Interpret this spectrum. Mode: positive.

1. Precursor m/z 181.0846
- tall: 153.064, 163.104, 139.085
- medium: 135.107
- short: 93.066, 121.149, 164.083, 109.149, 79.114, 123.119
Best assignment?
Best ion formula, uncertain: C10H13O3+. This scan alone may not settle the call. Much of the strong signal is not assigned to this ion. RT = 669 s

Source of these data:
Organism or sample type: Homo sapiens
MS platform: LTQ Orbitrap Velos (Thermo Scientific)
Material: maternal plasma
Project: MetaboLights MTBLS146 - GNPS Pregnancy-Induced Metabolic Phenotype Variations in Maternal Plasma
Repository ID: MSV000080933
